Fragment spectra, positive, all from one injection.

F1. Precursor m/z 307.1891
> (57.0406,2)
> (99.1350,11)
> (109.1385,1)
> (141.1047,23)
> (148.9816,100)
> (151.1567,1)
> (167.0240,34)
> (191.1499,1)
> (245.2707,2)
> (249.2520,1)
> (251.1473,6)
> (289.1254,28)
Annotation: The ion is C18H27O4+. A better scan would help confirm this. Much of the strong signal is not assigned to this ion. Retention time: 2653 s.

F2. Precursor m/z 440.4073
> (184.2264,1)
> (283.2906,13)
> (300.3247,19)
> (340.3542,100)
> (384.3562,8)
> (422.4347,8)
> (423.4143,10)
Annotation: Tentative composition C27H54NO3+. A better scan would help confirm this. Retention time: 2660 s.

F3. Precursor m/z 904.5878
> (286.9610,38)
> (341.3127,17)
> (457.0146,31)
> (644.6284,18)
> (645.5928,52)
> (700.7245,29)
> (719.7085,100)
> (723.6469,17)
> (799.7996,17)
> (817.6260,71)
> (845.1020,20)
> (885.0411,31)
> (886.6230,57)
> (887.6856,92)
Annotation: Tentative composition C47H87NO13P+. Retention time: 2666 s.

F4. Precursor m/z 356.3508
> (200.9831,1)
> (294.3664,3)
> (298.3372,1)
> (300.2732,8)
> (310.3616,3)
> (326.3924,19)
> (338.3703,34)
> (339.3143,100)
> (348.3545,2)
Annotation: Tentative composition C22H46NO2+. Retention time: 2585 s.

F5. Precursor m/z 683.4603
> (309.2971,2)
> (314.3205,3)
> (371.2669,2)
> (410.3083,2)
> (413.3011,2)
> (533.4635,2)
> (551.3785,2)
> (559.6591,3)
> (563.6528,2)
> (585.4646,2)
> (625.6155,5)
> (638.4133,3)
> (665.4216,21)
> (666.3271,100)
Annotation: The ion is C40H63N2O7+. This ion alone may not settle the call. Much of the strong signal is not assigned to this ion. Retention time: 2570 s.

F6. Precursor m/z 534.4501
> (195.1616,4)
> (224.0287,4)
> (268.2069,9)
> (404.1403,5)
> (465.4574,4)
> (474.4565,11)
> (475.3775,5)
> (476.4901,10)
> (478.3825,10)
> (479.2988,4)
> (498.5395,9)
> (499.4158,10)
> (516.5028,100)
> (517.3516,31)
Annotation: Tentative composition C33H60NO4+. Much of the strong signal is not assigned to this ion. Retention time: 2560 s.

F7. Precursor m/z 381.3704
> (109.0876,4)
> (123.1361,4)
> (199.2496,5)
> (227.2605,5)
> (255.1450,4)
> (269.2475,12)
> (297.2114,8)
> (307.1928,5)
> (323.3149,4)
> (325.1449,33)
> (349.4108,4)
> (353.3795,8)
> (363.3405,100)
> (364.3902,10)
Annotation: Tentative composition C25H49O2+. A better scan would help confirm this. Much of the strong signal is not assigned to this ion. Retention time: 2556 s.

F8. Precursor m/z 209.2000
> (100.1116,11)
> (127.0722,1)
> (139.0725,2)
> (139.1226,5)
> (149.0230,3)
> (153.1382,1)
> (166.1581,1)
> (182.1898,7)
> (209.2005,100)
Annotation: Likely formula C13H24N2 ([M+H]+, ion C13H25N2+). (p = 0.81). Retention time: 2565 s.
Peak formulas, by exact mass: 100.1116 C6H14N+; 139.1226 C8H15N2+; 153.1382 C9H17N2+; 166.1581 C11H20N+; 182.1898 C12H24N+; 209.2005 precursor

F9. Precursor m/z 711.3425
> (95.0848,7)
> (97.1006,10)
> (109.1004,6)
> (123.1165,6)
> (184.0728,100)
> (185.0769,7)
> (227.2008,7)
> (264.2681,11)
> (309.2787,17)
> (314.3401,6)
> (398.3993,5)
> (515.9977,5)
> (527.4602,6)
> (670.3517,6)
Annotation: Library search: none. Formula: undetermined. Fragments with one fitting formula: 123.1165 C9H15+, 109.1004 C8H13+, 97.1006 C7H13+, 95.0848 C7H11+. Retention time: 2546 s.

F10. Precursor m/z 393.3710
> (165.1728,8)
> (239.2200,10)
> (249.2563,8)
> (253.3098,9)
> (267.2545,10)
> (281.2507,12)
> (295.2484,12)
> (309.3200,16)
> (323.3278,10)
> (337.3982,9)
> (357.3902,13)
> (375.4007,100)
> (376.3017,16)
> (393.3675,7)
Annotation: Tentative composition C26H49O2+. A better scan would help confirm this. Much of the strong signal is not assigned to this ion. Retention time: 2584 s.

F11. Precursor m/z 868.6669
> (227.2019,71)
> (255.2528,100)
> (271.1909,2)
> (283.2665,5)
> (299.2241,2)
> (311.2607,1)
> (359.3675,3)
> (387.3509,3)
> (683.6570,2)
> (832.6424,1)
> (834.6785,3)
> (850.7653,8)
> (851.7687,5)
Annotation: The ion is C46H94NO13+. A better scan would help confirm this. Much of the strong signal is not assigned to this ion. Retention time: 2657 s.

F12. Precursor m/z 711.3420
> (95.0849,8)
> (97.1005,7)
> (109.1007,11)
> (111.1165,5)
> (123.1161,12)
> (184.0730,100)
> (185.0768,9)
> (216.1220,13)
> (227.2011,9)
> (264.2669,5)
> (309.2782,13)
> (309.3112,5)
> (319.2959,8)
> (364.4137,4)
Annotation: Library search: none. Formula: undetermined. Fragments with one fitting formula: 123.1161 C9H15+, 109.1007 C8H13+, 97.1005 C7H13+, 95.0849 C7H11+. Retention time: 2608 s.

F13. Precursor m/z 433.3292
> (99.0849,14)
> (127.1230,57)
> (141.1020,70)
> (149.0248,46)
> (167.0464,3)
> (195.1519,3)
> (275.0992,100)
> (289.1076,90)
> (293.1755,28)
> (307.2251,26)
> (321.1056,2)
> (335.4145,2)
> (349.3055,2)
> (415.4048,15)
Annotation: Tentative composition C27H45O4+. Much of the strong signal is not assigned to this ion. Retention time: 2562 s.

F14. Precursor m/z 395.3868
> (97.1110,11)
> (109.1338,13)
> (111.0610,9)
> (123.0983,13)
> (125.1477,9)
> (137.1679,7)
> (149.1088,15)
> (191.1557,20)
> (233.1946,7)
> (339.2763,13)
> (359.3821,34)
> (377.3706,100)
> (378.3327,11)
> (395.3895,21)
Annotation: Tentative composition C26H51O2+. Retention time: 2535 s.

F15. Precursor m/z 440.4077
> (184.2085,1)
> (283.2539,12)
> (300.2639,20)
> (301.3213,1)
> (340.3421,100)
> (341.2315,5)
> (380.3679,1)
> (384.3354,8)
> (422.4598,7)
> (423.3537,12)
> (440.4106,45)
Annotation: Tentative composition C27H54NO3+. A better scan would help confirm this. Much of the strong signal is not assigned to this ion. Retention time: 2586 s.

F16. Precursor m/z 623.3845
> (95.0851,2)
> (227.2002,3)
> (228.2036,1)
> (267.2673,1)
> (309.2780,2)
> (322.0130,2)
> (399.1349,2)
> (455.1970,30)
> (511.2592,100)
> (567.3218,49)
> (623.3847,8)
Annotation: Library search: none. Formula candidates: C45H51O2+ 0.37. Losses from the precursor: C4H8 to 567.3218. Retention time: 2668 s.

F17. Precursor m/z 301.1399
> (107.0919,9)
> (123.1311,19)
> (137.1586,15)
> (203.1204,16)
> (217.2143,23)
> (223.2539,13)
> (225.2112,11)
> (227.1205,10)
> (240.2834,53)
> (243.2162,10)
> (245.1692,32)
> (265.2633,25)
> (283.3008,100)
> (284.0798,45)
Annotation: Tentative composition C16H22NaO4+. A better scan would help confirm this. Retention time: 2542 s.

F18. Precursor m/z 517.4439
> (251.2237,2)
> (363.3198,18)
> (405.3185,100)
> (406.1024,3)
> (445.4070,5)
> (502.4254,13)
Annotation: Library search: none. Formula candidates: C30H61O6+ 0.45. Retention time: 2538 s.

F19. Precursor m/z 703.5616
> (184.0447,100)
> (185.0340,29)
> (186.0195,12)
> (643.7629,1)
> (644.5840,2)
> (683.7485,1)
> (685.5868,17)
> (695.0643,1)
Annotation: Tentative composition C39H78N2O6P+. What was isolated is the M+2 isotope of that ion. Retention time: 2676 s.

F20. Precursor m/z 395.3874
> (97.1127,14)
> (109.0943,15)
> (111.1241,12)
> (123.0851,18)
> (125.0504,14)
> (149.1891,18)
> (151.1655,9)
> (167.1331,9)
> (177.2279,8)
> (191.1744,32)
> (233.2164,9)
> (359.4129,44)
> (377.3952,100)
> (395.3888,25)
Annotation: The ion is C26H51O2+. A better scan would help confirm this. Much of the strong signal is not assigned to this ion. Retention time: 2670 s.

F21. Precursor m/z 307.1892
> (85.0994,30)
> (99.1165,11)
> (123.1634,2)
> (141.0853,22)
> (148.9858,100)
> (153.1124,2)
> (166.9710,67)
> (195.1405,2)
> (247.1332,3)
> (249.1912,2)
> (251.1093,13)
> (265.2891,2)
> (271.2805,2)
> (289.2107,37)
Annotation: The ion is C18H27O4+. A better scan would help confirm this. Much of the strong signal is not assigned to this ion. Retention time: 2594 s.

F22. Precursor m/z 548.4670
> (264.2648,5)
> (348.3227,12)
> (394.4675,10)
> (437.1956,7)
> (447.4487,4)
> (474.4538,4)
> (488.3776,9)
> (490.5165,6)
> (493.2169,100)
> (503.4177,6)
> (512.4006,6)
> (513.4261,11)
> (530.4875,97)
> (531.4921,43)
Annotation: Tentative composition C34H62NO4+. A better scan would help confirm this. Much of the strong signal is not assigned to this ion. Retention time: 2623 s.

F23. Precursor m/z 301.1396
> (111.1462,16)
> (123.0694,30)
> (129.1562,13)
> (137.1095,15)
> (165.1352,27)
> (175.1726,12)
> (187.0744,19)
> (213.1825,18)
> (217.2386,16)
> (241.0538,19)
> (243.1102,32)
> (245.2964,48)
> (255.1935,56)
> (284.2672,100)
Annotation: Tentative composition C16H22NaO4+. A better scan would help confirm this. Retention time: 2611 s.

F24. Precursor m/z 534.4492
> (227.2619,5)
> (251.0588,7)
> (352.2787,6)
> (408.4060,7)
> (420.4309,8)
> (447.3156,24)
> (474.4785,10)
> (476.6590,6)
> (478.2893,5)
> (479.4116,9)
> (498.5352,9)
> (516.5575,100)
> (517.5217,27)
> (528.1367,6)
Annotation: Tentative composition C33H60NO4+. A better scan would help confirm this. Much of the strong signal is not assigned to this ion. Retention time: 2681 s.

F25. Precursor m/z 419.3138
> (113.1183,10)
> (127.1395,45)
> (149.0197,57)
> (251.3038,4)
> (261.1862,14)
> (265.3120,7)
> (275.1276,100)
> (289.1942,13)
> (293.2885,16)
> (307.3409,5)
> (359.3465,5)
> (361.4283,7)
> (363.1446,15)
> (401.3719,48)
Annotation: The ion is C26H43O4+. A better scan would help confirm this. Retention time: 2579 s.

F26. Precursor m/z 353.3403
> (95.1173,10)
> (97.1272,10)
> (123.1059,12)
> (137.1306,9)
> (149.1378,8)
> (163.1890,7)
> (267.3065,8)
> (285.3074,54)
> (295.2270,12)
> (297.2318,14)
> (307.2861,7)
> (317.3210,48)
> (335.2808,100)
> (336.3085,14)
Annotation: The ion is C23H45O2+. A better scan would help confirm this. Retention time: 2647 s.

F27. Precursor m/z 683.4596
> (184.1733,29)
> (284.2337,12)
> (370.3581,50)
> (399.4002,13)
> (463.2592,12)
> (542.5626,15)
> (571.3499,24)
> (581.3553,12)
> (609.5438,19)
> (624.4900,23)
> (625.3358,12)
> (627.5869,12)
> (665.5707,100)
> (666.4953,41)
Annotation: The ion is C40H63N2O7+. This ion alone may not settle the call. Retention time: 2636 s.

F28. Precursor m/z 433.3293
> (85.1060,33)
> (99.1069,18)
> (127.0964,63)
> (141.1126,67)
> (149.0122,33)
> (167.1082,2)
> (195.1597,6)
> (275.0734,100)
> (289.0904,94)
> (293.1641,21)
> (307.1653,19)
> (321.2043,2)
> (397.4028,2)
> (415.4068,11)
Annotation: Tentative composition C27H45O4+. A better scan would help confirm this. Much of the strong signal is not assigned to this ion. Retention time: 2631 s.

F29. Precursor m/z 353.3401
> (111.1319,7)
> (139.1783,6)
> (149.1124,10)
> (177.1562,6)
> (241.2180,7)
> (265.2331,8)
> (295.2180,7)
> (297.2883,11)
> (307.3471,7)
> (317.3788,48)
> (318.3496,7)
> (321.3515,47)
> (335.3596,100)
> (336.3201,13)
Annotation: The ion is C23H45O2+. A better scan would help confirm this. Retention time: 2578 s.

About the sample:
Sample origin: Homo sapiens
MS platform: LTQ Orbitrap Velos
Study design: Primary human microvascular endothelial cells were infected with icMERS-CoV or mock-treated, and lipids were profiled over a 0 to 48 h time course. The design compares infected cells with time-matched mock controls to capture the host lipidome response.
This injection: material: primary human microvascular endothelial cells; treatment: mock infection; method: lipidomics, positive mode, HSS T3 column, LTQ Orbitrap Velos; time: 12 h; extract: MPLEx chloroform phase (lipids)
Title: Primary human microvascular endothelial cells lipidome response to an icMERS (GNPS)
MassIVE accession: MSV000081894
